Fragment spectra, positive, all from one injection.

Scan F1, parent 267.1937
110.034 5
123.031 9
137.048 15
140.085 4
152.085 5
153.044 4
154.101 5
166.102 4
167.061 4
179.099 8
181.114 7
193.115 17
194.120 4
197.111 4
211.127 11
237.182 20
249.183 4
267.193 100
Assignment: Precursor loses H2O to 249.183, CH2O to 237.182. Small ions: 110.034 C4H4N3O+. Formula: undetermined. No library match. tR 3.5 min.

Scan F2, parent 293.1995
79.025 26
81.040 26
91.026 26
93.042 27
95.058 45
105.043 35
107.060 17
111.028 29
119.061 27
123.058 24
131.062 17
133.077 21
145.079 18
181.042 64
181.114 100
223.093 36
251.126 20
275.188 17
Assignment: Precursor loses H2O to 275.188. Small ions: 107.060 C6H7N2+. Formula: undetermined. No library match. tR 3.6 min.

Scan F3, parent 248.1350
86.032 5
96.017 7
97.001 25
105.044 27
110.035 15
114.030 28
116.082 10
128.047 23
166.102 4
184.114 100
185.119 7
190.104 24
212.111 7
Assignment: Small ions: 116.082 C4H10N3O+, 110.035 C4H4N3O+. Formula: undetermined. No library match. tR 2.6 min.

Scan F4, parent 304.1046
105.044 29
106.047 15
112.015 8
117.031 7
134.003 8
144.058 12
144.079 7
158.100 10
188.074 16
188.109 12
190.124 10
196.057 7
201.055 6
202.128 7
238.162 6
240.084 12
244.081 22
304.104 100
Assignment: Small ions: 105.044 C6H5N2+. Formula: undetermined. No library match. tR 2.8 min.

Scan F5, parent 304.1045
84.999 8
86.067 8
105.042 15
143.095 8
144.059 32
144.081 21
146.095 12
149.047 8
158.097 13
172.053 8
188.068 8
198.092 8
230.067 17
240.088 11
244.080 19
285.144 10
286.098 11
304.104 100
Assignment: Precursor loses CH2O2 + H2O to 240.088. Small ions: 158.097 C11H12N+, 144.081 C10H10N+. Formula: undetermined. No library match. tR 2.8 min.

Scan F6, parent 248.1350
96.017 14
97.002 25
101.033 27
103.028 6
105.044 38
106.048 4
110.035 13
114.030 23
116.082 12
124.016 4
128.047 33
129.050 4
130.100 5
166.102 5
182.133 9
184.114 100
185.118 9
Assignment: Small ions: 110.035 C4H4N3O+. Formula: undetermined. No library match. tR 2.8 min.

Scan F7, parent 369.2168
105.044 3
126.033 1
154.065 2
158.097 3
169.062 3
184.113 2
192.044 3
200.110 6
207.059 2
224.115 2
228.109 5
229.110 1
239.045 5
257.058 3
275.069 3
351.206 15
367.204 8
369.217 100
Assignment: Precursor loses H2O to 351.206. Small ions: 158.097 C11H12N+, 105.044 C6H5N2+. Formula: undetermined. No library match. tR 3.3 min.

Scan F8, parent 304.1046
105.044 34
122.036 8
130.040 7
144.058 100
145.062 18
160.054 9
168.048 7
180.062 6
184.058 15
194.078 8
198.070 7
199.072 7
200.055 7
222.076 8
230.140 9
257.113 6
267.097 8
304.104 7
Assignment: Small ions: 105.044 C6H5N2+. Formula: undetermined. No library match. tR 3.0 min.

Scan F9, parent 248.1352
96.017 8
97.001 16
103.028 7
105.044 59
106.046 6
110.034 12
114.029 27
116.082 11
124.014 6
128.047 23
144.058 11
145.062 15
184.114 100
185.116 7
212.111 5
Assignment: Small ions: 116.082 C4H10N3O+, 110.034 C4H4N3O+. Formula: undetermined. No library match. tR 2.7 min.

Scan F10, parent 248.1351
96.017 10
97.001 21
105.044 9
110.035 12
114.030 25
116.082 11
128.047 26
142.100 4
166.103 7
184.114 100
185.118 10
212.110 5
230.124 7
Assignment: Small ions: 116.082 C4H10N3O+, 110.035 C4H4N3O+. Formula: undetermined. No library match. tR 2.7 min.

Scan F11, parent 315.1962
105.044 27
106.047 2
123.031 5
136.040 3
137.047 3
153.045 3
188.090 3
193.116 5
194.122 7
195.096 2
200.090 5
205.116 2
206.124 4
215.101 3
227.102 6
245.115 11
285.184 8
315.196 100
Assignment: Best ion formula, uncertain: C20H27O3+. This scan alone may not settle the call. tR 3.7 min.

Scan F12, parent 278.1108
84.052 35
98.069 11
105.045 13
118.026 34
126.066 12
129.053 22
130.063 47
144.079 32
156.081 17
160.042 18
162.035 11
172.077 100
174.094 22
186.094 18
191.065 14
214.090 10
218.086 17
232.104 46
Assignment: Precursor loses CH2O2 to 232.104. Small ions: 126.066 C5H8N3O+, 105.045 C6H5N2+. Formula: undetermined. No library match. tR 0.9 min.

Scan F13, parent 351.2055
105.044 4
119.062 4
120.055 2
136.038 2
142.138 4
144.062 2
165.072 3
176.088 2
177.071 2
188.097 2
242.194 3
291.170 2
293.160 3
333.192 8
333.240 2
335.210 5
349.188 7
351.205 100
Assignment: Small ions: 120.055 C6H6N3+, 105.044 C6H5N2+. Formula: undetermined. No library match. tR 3.6 min.

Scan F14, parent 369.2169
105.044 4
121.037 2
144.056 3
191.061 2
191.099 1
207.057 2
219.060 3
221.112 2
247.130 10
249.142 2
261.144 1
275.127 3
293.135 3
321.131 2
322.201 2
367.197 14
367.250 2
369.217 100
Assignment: Small ions: 144.056 C8H6N3+, 105.044 C6H5N2+. Formula: undetermined. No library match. tR 3.4 min.

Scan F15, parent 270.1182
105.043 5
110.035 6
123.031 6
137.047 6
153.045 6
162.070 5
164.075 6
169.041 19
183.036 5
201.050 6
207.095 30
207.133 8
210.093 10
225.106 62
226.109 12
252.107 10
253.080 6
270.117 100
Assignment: Precursor loses H2O to 252.107. Small ions: 110.035 C4H4N3O+. Formula: undetermined. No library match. tR 2.6 min.

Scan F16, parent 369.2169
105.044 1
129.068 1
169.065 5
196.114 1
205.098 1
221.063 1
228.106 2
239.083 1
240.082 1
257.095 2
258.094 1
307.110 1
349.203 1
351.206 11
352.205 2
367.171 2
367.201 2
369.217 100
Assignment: Precursor loses H2O to 351.206. Ranked ion formulas (unconfirmed): C22H29N2O3+ (41% of fragment height). Top candidate: [M+H]+ of C22H28N2O3. Assuming C22H29N2O3+: fragments: 351.206 C22H27N2O2+, 239.083 C14H11N2O2+, 205.098 C11H13N2O2+, 169.065 C12H9O+. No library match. tR 3.3 min.

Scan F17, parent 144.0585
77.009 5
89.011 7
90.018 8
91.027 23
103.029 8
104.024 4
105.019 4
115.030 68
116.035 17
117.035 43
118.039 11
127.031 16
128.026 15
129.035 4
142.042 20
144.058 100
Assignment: Precursor loses NH3 to 127.031. Formula: undetermined. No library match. tR 1.4 min.

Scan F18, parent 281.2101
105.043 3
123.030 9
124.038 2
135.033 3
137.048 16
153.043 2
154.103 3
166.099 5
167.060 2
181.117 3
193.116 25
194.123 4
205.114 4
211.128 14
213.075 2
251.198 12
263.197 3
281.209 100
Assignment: Precursor loses CH2O to 251.198. Formula: undetermined. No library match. tR 3.7 min.

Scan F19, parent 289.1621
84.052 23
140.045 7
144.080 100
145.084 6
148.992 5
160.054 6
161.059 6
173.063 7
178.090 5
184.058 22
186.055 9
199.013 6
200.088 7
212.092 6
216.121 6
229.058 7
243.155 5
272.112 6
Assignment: Small ions: 140.045 C5H6N3O2+. Ranked ion formulas (unconfirmed): C10H21N6O4+ (46% of fragment height). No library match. tR 1.9 min.

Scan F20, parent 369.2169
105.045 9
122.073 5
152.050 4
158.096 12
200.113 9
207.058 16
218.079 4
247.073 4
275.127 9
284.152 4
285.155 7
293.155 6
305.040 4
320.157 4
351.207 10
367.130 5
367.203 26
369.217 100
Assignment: Small ions: 158.096 C11H12N+, 105.045 C6H5N2+. Formula: undetermined. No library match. tR 3.3 min.

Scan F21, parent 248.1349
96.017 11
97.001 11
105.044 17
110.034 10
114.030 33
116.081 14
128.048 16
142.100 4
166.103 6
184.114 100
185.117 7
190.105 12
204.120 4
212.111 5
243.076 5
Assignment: Small ions: 116.081 C4H10N3O+, 110.034 C4H4N3O+. Formula: undetermined. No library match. tR 2.6 min.

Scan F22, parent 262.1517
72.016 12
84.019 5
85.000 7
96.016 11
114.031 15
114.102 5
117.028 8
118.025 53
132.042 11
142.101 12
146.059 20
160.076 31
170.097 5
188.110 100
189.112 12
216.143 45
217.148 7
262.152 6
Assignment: Small ions: 114.102 C5H12N3+. Formula: undetermined. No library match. tR 1.8 min.

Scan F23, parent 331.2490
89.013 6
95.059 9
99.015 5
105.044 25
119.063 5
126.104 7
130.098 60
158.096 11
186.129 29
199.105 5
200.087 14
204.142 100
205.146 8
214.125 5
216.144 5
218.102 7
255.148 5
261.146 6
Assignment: Small ions: 158.096 C11H12N+, 105.044 C6H5N2+. Formula: undetermined. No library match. tR 3.4 min.

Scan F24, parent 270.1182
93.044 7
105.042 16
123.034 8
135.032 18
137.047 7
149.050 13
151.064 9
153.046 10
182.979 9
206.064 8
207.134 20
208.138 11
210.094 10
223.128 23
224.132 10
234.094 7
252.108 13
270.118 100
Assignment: Precursor loses H2O to 252.108. Formula: undetermined. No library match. tR 2.6 min.

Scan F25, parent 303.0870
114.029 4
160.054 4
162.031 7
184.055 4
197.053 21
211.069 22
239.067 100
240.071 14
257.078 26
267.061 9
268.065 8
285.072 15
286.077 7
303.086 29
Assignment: Best ion formula, uncertain: C16H15O6+. The call may need more than this one scan. Much of the strong signal is not assigned to this ion. tR 1.6 min.

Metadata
Sample origin: Bjerkandera adusta
Mass spectrometer: impact HD
Setting: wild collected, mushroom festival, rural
Extract: methanol
Material: mushroom fruiting body tissue
Title: Mount Pisgah Mushrooms 2019 Samples
